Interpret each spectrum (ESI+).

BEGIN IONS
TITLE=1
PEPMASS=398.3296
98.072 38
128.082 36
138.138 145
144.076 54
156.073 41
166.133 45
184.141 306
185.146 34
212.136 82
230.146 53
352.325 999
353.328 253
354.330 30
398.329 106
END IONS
Best ion formula, uncertain: C23H44NO4+. Observed at 7.2 min.
Fragment ions: 398.329 = C23H44NO4+ (precursor); 352.325 = C22H42NO2+ (CH2O2 lost)

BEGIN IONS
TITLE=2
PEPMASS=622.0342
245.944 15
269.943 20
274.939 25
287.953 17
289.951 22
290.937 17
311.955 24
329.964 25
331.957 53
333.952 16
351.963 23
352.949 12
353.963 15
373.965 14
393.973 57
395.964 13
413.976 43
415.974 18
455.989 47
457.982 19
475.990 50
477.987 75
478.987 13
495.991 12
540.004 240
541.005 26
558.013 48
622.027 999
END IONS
Likely inorganic or metal-containing ion. This scan alone may not settle the call. Observed at 7.5 min.

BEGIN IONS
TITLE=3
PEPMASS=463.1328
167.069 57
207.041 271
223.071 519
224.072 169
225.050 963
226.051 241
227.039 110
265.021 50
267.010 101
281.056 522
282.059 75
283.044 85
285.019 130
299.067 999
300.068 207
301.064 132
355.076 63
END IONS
Best ion formula, uncertain: C23H22F3N2O3S+. This scan alone may not settle the call. Observed at 8.5 min.

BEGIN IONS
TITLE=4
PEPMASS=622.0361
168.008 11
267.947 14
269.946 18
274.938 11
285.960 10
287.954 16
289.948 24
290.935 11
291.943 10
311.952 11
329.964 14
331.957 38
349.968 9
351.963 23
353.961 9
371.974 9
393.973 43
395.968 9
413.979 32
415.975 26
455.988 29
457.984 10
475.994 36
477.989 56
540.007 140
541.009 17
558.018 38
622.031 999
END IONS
Likely inorganic or metal-containing ion. This scan alone may not settle the call. Observed at 10.3 min.

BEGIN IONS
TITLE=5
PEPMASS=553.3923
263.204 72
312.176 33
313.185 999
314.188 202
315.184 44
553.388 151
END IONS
C30H58NaO5S+; most likely C30H58O5S as [M+Na]+. No structure assigned. Observed at 11.5 min.
Chance of each structure for C30H58O5S [M+Na]+: Didodecyl 3,3'-sulphinylbispropionate, CCCCCCCCCCCCOC(=O)CC[S+]([O-])CCC(=O)OCCCCCCCCCCCC, p=0.37; not listed, p=0.63

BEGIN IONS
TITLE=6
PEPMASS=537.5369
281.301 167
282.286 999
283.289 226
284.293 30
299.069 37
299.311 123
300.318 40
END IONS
Ion formula C34H69N2O2+; adduct and structure open. Much of the strong signal is not assigned to this ion. Observed at 11.7 min.

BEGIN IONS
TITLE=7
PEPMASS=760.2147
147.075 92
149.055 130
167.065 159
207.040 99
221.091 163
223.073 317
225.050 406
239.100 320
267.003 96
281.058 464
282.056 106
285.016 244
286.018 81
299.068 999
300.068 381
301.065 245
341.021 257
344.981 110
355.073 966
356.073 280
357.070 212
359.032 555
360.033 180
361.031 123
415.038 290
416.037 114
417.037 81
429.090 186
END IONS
Likely siloxane background ion. This scan alone may not settle the call. Observed at 11.8 min.

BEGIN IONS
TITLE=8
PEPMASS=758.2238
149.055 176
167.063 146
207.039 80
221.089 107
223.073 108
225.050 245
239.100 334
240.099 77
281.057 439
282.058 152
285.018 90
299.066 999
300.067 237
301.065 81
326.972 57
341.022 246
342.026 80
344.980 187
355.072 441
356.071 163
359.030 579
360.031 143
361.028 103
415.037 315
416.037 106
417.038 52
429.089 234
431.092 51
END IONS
Likely siloxane background ion. This scan alone may not settle the call. Observed at 11.9 min.

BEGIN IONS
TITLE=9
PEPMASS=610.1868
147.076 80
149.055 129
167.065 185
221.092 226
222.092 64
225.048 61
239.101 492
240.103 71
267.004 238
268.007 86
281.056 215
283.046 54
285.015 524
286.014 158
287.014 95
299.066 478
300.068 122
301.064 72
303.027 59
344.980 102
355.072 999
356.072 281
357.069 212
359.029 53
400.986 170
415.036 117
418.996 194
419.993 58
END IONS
Likely siloxane background ion. This scan alone may not settle the call. Observed at 12.1 min.

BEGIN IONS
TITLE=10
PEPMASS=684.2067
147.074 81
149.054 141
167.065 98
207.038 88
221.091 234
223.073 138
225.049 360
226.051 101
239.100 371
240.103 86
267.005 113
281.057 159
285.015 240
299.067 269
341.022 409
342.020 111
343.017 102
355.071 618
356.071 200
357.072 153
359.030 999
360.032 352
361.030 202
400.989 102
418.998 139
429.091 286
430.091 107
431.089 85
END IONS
Likely siloxane background ion. Observed at 12.6 min.

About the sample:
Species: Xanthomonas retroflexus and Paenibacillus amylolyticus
Instrument: microTOF LC
Preparation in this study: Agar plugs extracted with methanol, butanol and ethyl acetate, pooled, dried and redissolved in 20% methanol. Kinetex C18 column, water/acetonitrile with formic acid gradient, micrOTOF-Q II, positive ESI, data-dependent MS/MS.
Sample: extract: pooled methanol, butanol and ethyl acetate; time: 48 h; medium: 50% tryptic soy agar; treatment: co-culture interaction zone
Title: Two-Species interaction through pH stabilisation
